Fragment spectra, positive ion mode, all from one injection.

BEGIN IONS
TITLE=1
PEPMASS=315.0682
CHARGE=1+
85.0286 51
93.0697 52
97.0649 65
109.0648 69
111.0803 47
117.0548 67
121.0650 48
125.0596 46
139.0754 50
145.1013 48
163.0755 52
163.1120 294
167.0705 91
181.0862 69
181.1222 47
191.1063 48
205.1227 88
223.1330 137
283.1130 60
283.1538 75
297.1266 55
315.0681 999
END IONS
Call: Ion formula probably C11H16NaO9+. Another ion of the same compound would help confirm this. Estimated probability 0.55. tR 4.3 min.

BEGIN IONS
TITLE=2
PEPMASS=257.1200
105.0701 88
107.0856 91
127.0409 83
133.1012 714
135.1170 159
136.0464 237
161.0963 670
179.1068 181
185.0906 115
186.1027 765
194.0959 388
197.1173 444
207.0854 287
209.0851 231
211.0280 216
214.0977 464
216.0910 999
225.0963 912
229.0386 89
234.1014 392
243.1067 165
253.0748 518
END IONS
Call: Small ions: 135.1170 C10H15+, 133.1012 C10H13+, 107.0856 C8H11+. No confident formula. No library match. tR 4.5 min.

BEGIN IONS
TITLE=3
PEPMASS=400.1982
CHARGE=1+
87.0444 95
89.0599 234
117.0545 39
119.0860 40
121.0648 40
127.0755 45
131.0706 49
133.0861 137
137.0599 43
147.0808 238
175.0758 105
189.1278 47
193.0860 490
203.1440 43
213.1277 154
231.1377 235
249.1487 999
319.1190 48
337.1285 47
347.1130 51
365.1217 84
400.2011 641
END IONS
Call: Small ions: 133.0861 C6H13O3+, 89.0599 C4H9O2+, 87.0444 C4H7O2+. Possible markers: 89.0599 (polyethylene glycol unit). Candidate ion formulas, none certain: C19H30NO8+ 0.17. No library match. tR 4.4 min.

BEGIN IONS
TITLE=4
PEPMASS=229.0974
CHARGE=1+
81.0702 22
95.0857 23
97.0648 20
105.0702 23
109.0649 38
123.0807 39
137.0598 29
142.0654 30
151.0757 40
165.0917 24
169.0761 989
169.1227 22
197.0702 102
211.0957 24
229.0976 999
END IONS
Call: Precursor loses CH4O to 197.0702, C2H4O2 to 169.0761. Main product ions: 169.0761 C11H9N2+, 151.0757 C9H11O2+. Ion C13H13N2O2+, likely [M+H]+ of C13H12N2O2; structure open. Estimated probability 0.85. tR 4.4 min.
Structure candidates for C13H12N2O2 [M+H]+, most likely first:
  methyl 4,9-dihydro-3H-pyrido[3,4-b]indole-1-carboxylate, COC(=O)C1=NCCc2c1[nH]c1ccccc21 0.10
  methyl 4,9-dihydro-3H-pyrido[3,4-b]indole-3-carboxylate, COC(=O)C1Cc2c([nH]c3ccccc23)C=N1 0.08
  not listed 0.82

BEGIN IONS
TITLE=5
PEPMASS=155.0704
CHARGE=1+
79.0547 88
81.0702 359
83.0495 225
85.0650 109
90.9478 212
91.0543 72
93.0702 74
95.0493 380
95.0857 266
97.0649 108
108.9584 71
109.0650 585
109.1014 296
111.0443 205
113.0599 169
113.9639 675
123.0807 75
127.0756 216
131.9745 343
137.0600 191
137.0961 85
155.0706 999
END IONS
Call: Precursor loses CO to 127.0756, CH2O2 to 109.0650, C2H4O2 to 95.0493, C2H2O3 to 81.0702. Peaks explained: 127.0756 C7H11O2+, 111.0443 C6H7O2+, 109.0650 C7H9O+, 95.0493 C6H7O+, 83.0495 C5H7O+, 81.0702 C6H9+. The ion is C8H11O3+. Possibly formed in the source. Estimated probability 0.99. tR 4.6 min.

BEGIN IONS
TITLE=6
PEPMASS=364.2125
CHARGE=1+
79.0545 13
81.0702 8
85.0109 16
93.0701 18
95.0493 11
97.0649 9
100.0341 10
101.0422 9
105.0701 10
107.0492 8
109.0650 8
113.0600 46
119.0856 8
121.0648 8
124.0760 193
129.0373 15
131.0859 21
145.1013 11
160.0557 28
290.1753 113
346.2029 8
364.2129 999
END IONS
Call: Peaks explained: 290.1753 C17H24NO3+, 124.0760 C7H10NO+, 113.0600 C6H9O2+. Ion formula probably C20H30NO5+. Estimated probability 0.83. tR 4.7 min.

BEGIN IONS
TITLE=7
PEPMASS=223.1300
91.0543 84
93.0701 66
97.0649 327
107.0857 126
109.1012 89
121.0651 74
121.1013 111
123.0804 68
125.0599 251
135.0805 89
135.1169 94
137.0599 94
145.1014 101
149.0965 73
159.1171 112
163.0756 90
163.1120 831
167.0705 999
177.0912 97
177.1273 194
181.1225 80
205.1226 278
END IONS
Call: Small ions: 149.0965 C10H13O+, 109.1012 C8H13+, 97.0649 C6H9O+. No confident formula. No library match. tR 4.4 min.

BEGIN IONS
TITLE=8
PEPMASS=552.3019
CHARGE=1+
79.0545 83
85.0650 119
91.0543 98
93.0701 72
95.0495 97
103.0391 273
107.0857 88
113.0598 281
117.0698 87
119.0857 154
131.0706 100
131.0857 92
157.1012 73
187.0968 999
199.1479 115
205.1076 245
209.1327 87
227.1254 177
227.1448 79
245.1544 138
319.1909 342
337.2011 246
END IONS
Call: Fragments: 187.0968 C9H15O4+, 113.0598 C6H9O2+. Ion formula probably C25H46NO12+. Estimated probability 0.65. tR 4.9 min.

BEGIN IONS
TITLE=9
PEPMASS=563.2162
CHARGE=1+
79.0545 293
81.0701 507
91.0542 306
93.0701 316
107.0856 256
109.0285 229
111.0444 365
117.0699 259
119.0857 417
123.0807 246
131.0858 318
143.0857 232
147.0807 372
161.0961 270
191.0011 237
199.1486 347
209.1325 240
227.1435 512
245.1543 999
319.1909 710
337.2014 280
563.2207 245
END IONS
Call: Candidate ion formulas, none certain: C25H39O12S+ 0.81. The first would be C25H38O12S as [M+H]+. Under C25H39O12S+: main product ions: 319.1909 C19H27O4+, 245.1543 C16H21O2+, 227.1435 C16H19O+, 147.0807 C10H11O+, 119.0857 C9H11+, 81.0701 C6H9+. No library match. tR 4.3 min.

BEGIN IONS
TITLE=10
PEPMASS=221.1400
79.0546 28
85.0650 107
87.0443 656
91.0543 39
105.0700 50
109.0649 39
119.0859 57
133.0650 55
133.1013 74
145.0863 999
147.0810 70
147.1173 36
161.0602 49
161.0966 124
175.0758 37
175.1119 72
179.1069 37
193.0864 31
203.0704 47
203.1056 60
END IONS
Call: Small ions: 145.0863 C7H13O3+, 87.0443 C4H7O2+, 85.0650 C5H9O+. No confident formula. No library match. tR 4.7 min.

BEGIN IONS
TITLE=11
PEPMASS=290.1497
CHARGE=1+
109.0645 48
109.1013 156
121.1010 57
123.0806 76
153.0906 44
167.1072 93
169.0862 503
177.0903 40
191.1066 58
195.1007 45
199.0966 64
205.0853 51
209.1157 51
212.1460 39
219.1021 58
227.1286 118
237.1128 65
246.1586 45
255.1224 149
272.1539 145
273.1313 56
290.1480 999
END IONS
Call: Small ions: 167.1072 C10H15O2+, 123.0806 C8H11O+, 109.1013 C8H13+. No confident formula. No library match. tR 4.3 min.

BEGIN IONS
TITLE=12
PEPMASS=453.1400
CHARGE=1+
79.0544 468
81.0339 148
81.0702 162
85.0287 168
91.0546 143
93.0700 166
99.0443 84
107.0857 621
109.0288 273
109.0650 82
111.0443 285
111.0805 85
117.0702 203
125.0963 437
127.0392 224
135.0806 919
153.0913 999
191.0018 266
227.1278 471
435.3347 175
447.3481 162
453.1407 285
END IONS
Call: Candidate ion formulas, none certain: C21H25O11+ 0.86; C16H30NaO11S+ 0.09. The first would be C21H24O11 as [M+H]+. Under C21H25O11+: fragments: 153.0913 C9H13O2+, 135.0806 C9H11O+, 107.0857 C8H11+. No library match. tR 4.3 min.

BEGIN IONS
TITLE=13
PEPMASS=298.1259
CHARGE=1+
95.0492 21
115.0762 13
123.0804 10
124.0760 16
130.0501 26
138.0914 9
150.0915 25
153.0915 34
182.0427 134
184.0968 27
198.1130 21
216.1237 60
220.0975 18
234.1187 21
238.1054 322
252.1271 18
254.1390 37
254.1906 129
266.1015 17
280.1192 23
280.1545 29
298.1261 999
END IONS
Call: Precursor loses C2H4O2 to 238.1054. Peaks explained: 238.1054 C10H17NNaO4+, 216.1237 C10H18NO4+, 184.0968 C9H14NO3+, 182.0427 C6H9NNaO4+, 153.0915 C9H13O2+, 130.0501 C5H8NO3+. Ion formula probably C12H21NNaO6+. Estimated probability 0.51. tR 4.6 min.

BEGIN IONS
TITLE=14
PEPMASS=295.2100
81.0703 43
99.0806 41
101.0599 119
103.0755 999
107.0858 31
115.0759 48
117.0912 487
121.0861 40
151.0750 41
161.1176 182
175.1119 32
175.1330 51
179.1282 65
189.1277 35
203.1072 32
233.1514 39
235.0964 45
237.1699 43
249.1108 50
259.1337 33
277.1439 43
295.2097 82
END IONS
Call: Small ions: 161.1176 C8H17O3+, 117.0912 C6H13O2+, 103.0755 C5H11O2+. No confident formula. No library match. tR 4.8 min.

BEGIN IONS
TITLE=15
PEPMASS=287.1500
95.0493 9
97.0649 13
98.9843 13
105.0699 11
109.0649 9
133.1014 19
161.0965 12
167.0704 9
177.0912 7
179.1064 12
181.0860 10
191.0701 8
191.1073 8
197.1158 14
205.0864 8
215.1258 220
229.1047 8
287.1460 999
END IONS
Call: Small ions: 133.1014 C10H13+, 97.0649 C6H9O+. No confident formula. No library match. tR 4.6 min.

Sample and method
Source: Pseudo-nitzschia delicatissima
Mass spectrometer: Q-Exactive
Run details: material: culture dissolved organic matter; extract: unfiltered
Project: Pseudonitzschia Metabolomes
Accession: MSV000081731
